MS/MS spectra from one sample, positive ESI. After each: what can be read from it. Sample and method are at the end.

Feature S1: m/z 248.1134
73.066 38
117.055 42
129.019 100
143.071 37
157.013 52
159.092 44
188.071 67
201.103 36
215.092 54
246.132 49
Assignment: By mass alone: 117.055 C5H9O3+, 73.066 C4H9O+. No formula scored well. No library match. tR 270 s.

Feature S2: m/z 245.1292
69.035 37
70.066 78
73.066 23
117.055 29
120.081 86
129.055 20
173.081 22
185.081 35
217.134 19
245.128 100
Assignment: Best ion formula, uncertain: C14H17N2O2+. tR 271 s.
Candidates, with the chance of each: cyclo(L-Phe-D-Pro), O=C1NC(Cc2ccccc2)C(=O)N2CCCC12 as [M+H]+: 0.24; Prolylyphenylalanine, O=C(O)C(Cc1ccccc1)NC(=O)C1CCCN1 as [M+H-H2O]+: 0.05; none of these: 0.71
Peak formulas, by exact mass: 69.035 C4H5O+ (loss of C10H12N2O); 70.066 C4H8N+ (loss of C10H9NO2); 73.066 C4H9O+ (loss of C10H8N2O); 120.081 C8H10N+ (loss of C6H7NO2); 217.134 C13H17N2O+ (loss of CO); 245.128 precursor

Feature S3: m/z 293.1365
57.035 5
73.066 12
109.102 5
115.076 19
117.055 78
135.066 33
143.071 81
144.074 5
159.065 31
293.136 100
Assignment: By mass alone: 117.055 C5H9O3+, 109.102 C8H13+, 73.066 C4H9O+, 57.035 C3H5O+. Formula candidates: C16H21O5+, score 0.22. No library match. tR 271 s.

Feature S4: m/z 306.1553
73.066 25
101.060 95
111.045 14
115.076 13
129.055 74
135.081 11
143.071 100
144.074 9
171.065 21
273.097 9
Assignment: Best ion formula, uncertain: C13H24NO7+. tR 271 s.
Peak formulas, by exact mass: 73.066 C4H9O+; 101.060 C5H9O2+; 111.045 C6H7O2+ (loss of C7H17NO5); 115.076 C6H11O2+ (loss of C7H13NO5); 129.055 C6H9O3+ (loss of C7H15NO4); 135.081 C9H11O+ (loss of C4H13NO6); 171.065 C8H11O4+ (loss of C5H13NO3)

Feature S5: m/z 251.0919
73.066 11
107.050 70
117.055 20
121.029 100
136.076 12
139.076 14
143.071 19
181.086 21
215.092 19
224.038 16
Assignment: Best ion formula, uncertain: C13H15O5+. This scan alone may not settle the call. tR 271 s.
Peak formulas, by exact mass: 73.066 C4H9O+ (loss of C9H6O4); 107.050 C7H7O+ (loss of C6H8O4); 117.055 C5H9O3+ (loss of C8H6O2); 121.029 C7H5O2+ (loss of C6H10O3); 139.076 C8H11O2+ (loss of C5H4O3); 181.086 C10H13O3+ (loss of C3H2O2)

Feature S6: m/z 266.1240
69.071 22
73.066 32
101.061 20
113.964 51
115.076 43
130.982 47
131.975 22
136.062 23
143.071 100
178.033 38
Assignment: By mass alone: 115.076 C6H11O2+, 101.061 C5H9O2+, 73.066 C4H9O+, 69.071 C5H9+. No formula scored well. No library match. tR 272 s.

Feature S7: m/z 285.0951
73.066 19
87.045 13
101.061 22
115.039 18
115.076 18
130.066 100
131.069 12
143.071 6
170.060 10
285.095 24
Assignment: By mass alone: 130.066 C9H8N+, 115.076 C6H11O2+, 115.039 C5H7O3+, 101.061 C5H9O2+, 87.045 C4H7O2+, 73.066 C4H9O+. No formula scored well. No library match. tR 272 s.

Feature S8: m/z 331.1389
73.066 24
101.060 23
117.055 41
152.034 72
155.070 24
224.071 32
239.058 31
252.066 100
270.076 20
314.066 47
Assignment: By mass alone: 117.055 C5H9O3+, 101.060 C5H9O2+, 73.066 C4H9O+. No formula scored well. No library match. tR 272 s.

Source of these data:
Sample origin: Fusarium fujikuroi
MS platform: Q Exactive
Study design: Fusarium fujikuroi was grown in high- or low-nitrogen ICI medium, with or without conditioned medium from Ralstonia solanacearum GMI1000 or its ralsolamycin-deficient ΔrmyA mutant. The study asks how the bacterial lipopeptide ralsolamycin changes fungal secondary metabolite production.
Medium: high-nitrogen ICI medium (60 mM NH4NO3)
Treatment: unconditioned medium control
Material: culture extract
Data set: Fusarium
Keywords: Co-Culture 10% ICI 100% ICI
